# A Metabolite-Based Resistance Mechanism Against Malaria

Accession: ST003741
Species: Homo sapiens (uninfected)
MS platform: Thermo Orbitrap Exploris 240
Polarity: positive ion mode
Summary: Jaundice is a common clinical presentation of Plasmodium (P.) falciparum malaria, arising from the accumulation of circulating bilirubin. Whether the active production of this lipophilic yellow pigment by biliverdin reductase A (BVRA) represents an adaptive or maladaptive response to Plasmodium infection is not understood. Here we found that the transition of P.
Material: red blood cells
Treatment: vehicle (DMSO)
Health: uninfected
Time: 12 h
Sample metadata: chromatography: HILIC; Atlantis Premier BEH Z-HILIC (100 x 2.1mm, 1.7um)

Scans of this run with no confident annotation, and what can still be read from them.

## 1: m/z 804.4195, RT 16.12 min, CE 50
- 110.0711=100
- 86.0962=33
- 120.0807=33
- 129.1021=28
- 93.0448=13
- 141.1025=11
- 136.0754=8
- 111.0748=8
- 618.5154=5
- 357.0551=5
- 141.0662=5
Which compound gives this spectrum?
Fragments with one fitting formula: 141.1025 C7H13N2O+, 136.0754 C8H10NO+, 129.1021 C6H13N2O+, 120.0807 C8H10N+, 110.0711 C5H8N3+, 93.0448 C5H5N2+, 86.0962 C5H12N+. Possible markers: 120.0807 (phenylalanine immonium), 110.0711 (histidine immonium), 86.0962 (leucine or isoleucine immonium). The spectrum may be mixed.

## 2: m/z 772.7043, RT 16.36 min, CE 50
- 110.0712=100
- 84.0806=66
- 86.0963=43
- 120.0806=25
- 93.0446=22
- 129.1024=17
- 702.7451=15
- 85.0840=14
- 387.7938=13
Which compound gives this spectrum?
Fragments with one fitting formula: 129.1024 C6H13N2O+, 120.0806 C8H10N+, 110.0712 C5H8N3+, 93.0446 C5H5N2+, 86.0963 C5H12N+, 84.0806 C5H10N+. Possible markers: 120.0806 (phenylalanine immonium), 110.0712 (histidine immonium), 86.0963 (leucine or isoleucine immonium). The spectrum may be mixed.

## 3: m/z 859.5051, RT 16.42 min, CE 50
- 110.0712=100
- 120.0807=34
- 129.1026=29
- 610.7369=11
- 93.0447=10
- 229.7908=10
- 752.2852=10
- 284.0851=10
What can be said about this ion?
Fragments with one fitting formula: 120.0807 C8H10N+, 110.0712 C5H8N3+, 93.0447 C5H5N2+. Possible markers: 120.0807 (phenylalanine immonium), 110.0712 (histidine immonium).

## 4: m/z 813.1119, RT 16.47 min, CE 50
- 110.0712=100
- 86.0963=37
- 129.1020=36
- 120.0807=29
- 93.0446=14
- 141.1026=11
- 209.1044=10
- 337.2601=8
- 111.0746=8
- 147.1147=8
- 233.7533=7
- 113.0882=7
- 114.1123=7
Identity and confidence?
Fragments with one fitting formula: 141.1026 C7H13N2O+, 129.1020 C6H13N2O+, 120.0807 C8H10N+, 110.0712 C5H8N3+, 93.0446 C5H5N2+, 86.0963 C5H12N+. Possible markers: 120.0807 (phenylalanine immonium), 110.0712 (histidine immonium), 86.0963 (leucine or isoleucine immonium). The spectrum may be mixed.

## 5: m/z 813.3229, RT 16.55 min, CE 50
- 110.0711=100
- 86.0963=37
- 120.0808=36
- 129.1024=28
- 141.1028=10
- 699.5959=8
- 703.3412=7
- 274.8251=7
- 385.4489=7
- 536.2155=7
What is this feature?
Fragments with one fitting formula: 129.1024 C6H13N2O+, 120.0808 C8H10N+, 110.0711 C5H8N3+, 86.0963 C5H12N+. Possible markers: 120.0808 (phenylalanine immonium), 110.0711 (histidine immonium), 86.0963 (leucine or isoleucine immonium). The spectrum may be mixed.

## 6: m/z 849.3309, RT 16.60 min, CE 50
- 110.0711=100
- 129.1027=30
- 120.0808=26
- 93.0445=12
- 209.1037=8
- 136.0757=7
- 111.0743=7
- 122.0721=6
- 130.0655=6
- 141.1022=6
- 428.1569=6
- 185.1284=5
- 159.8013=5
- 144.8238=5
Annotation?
Fragments with one fitting formula: 141.1022 C7H13N2O+, 136.0757 C8H10NO+, 120.0808 C8H10N+, 110.0711 C5H8N3+, 93.0445 C5H5N2+. Possible markers: 120.0808 (phenylalanine immonium), 110.0711 (histidine immonium). The spectrum may be mixed.

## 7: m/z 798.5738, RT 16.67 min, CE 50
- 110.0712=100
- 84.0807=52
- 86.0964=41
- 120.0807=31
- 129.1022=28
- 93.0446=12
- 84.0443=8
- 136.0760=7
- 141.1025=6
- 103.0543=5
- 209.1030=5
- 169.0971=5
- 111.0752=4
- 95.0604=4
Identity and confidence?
Fragments with one fitting formula: 141.1025 C7H13N2O+, 136.0760 C8H10NO+, 129.1022 C6H13N2O+, 120.0807 C8H10N+, 110.0712 C5H8N3+, 103.0543 C8H7+, 93.0446 C5H5N2+, 86.0964 C5H12N+, 84.0807 C5H10N+, 84.0443 C4H6NO+. Possible markers: 120.0807 (phenylalanine immonium), 110.0712 (histidine immonium), 86.0964 (leucine or isoleucine immonium). The spectrum may be mixed.

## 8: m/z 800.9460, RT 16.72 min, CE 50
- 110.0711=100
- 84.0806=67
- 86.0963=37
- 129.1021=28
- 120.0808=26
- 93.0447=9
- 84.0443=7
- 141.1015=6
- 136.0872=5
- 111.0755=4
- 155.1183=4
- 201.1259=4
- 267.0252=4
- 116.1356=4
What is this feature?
Fragments with one fitting formula: 136.0872 C7H10N3+, 129.1021 C6H13N2O+, 120.0808 C8H10N+, 110.0711 C5H8N3+, 93.0447 C5H5N2+, 86.0963 C5H12N+, 84.0806 C5H10N+, 84.0443 C4H6NO+. Possible markers: 120.0808 (phenylalanine immonium), 110.0711 (histidine immonium), 86.0963 (leucine or isoleucine immonium). The spectrum may be mixed.

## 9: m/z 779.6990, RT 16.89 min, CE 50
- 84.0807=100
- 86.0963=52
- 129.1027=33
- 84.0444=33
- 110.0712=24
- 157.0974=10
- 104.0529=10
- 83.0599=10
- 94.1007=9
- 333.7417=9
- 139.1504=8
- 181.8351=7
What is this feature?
Fragments with one fitting formula: 157.0974 C7H13N2O2+, 110.0712 C5H8N3+, 86.0963 C5H12N+, 84.0807 C5H10N+, 84.0444 C4H6NO+, 83.0599 C4H7N2+. Possible markers: 110.0712 (histidine immonium), 86.0963 (leucine or isoleucine immonium), 84.0807 (lysine or pipecolate immonium). The spectrum may be mixed.

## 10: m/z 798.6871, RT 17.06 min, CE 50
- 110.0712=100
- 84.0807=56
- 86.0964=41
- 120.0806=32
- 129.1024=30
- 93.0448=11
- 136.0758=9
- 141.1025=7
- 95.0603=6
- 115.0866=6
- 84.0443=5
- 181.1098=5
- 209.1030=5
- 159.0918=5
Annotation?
Fragments with one fitting formula: 141.1025 C7H13N2O+, 136.0758 C8H10NO+, 129.1024 C6H13N2O+, 120.0806 C8H10N+, 115.0866 C5H11N2O+, 110.0712 C5H8N3+, 95.0603 C5H7N2+, 93.0448 C5H5N2+, 86.0964 C5H12N+, 84.0807 C5H10N+, 84.0443 C4H6NO+. Possible markers: 120.0806 (phenylalanine immonium), 110.0712 (histidine immonium), 86.0964 (leucine or isoleucine immonium). The spectrum may be mixed.

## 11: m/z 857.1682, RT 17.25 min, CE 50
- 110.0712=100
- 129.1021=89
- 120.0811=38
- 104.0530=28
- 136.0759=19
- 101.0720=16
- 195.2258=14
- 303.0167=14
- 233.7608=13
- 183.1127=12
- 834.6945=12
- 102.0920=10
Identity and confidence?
Fragments with one fitting formula: 136.0759 C8H10NO+, 129.1021 C6H13N2O+, 120.0811 C8H10N+, 110.0712 C5H8N3+. Possible markers: 136.0759 (tyrosine immonium), 120.0811 (phenylalanine immonium), 110.0712 (histidine immonium). The spectrum may be mixed.

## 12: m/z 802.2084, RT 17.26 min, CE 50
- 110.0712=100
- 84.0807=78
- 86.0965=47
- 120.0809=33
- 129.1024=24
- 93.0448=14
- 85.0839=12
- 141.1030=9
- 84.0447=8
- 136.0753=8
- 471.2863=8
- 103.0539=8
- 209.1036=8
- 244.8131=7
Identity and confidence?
Fragments with one fitting formula: 136.0753 C8H10NO+, 129.1024 C6H13N2O+, 120.0809 C8H10N+, 110.0712 C5H8N3+, 103.0539 C8H7+, 93.0448 C5H5N2+, 86.0965 C5H12N+, 84.0807 C5H10N+, 84.0447 C4H6NO+. Possible markers: 120.0809 (phenylalanine immonium), 110.0712 (histidine immonium), 86.0965 (leucine or isoleucine immonium).

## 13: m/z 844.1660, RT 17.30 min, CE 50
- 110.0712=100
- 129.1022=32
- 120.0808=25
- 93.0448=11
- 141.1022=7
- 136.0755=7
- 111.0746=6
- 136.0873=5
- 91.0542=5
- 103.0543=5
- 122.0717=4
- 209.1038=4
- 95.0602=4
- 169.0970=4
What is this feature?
Fragments with one fitting formula: 141.1022 C7H13N2O+, 136.0755 C8H10NO+, 129.1022 C6H13N2O+, 120.0808 C8H10N+, 110.0712 C5H8N3+, 93.0448 C5H5N2+. Possible markers: 120.0808 (phenylalanine immonium), 110.0712 (histidine immonium). The spectrum may be mixed.

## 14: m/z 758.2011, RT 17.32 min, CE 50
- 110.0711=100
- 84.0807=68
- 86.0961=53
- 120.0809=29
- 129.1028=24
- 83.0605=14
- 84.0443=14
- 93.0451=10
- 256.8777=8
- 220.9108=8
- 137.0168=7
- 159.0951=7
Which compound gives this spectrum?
Fragments with one fitting formula: 120.0809 C8H10N+, 110.0711 C5H8N3+, 93.0451 C5H5N2+, 86.0961 C5H12N+, 84.0807 C5H10N+, 84.0443 C4H6NO+, 83.0605 C4H7N2+. Possible markers: 120.0809 (phenylalanine immonium), 110.0711 (histidine immonium), 86.0961 (leucine or isoleucine immonium).

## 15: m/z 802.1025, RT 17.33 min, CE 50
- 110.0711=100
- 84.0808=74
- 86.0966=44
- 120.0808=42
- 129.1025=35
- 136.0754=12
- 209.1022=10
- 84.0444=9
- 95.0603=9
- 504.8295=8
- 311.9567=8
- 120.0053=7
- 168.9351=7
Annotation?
Fragments with one fitting formula: 136.0754 C8H10NO+, 129.1025 C6H13N2O+, 120.0808 C8H10N+, 110.0711 C5H8N3+, 95.0603 C5H7N2+, 86.0966 C5H12N+, 84.0808 C5H10N+, 84.0444 C4H6NO+. Possible markers: 120.0808 (phenylalanine immonium), 110.0711 (histidine immonium), 86.0966 (leucine or isoleucine immonium). The spectrum may be mixed.

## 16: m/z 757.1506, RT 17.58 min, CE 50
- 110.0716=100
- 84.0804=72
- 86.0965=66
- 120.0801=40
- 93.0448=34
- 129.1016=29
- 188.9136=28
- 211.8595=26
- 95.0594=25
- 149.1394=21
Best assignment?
Fragments with one fitting formula: 149.1394 C5H17N4O+, 129.1016 C6H13N2O+, 110.0716 C5H8N3+, 93.0448 C5H5N2+, 86.0965 C5H12N+, 84.0804 C5H10N+. Possible markers: 110.0716 (histidine immonium), 86.0965 (leucine or isoleucine immonium), 84.0804 (lysine or pipecolate immonium). The spectrum may be mixed.

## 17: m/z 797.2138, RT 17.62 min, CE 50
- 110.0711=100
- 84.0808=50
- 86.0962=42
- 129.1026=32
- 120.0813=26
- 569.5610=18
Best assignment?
Fragments with one fitting formula: 110.0711 C5H8N3+, 86.0962 C5H12N+, 84.0808 C5H10N+. Possible markers: 110.0711 (histidine immonium), 86.0962 (leucine or isoleucine immonium), 84.0808 (lysine or pipecolate immonium). The spectrum may be mixed.
